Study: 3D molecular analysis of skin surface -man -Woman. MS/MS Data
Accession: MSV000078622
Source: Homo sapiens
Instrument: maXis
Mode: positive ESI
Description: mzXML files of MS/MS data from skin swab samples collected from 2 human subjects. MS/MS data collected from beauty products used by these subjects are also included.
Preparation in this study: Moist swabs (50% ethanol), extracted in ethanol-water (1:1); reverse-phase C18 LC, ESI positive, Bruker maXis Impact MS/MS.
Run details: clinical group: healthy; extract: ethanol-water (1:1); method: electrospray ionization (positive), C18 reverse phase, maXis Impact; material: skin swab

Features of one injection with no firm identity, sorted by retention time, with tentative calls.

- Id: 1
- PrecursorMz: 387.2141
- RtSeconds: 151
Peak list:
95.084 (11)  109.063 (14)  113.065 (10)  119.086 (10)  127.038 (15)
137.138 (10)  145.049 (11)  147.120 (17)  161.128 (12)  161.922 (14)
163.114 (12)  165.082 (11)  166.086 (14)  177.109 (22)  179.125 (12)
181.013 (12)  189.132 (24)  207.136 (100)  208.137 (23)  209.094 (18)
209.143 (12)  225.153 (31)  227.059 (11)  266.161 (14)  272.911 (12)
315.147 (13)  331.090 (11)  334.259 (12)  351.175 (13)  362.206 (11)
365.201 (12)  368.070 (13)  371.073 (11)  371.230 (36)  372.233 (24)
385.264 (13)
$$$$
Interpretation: Fragment formulas: 207.136 C11H20NaO2+, 181.013 C8H5O5+, 145.049 C6H9O4+, 119.086 C9H11+. Ion formula probably C21H32NaO5+. Much of the strong signal is not assigned to this ion.

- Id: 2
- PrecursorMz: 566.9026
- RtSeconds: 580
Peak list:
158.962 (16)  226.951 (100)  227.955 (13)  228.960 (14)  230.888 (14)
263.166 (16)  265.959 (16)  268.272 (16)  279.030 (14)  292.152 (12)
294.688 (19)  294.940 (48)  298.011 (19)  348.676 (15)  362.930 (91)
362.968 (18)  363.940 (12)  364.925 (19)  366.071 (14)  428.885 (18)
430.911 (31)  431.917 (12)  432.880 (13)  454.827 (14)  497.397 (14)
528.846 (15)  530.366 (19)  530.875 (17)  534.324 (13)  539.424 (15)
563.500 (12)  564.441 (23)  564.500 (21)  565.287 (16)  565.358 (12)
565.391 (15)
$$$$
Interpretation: Reads as inorganic or metal-containing ion. Estimated probability 0.65.

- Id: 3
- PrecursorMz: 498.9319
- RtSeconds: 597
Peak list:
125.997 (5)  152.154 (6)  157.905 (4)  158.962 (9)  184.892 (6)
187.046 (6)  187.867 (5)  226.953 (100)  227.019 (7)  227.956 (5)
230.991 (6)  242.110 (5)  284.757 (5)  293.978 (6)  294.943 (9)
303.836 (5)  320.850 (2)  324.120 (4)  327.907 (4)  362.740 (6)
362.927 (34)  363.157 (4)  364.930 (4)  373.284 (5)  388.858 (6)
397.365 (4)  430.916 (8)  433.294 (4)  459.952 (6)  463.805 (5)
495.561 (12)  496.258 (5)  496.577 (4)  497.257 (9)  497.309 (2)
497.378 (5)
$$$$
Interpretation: Reads as inorganic or metal-containing ion. Estimated probability 0.65.

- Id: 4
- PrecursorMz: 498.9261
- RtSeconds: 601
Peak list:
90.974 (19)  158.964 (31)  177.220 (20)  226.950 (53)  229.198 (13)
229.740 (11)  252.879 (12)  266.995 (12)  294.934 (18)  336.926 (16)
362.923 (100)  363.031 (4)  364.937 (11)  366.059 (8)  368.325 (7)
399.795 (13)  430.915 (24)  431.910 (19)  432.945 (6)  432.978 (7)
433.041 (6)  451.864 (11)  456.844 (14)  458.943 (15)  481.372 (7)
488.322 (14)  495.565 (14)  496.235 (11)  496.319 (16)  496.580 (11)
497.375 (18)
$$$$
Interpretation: Reads as inorganic or metal-containing ion. Estimated probability 0.65.

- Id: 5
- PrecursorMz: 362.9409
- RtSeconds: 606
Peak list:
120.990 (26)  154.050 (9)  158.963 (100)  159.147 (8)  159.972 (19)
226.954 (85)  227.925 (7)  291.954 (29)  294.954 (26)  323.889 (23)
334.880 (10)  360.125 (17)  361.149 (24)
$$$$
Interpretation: Reads as inorganic or metal-containing ion. Estimated probability 0.65.
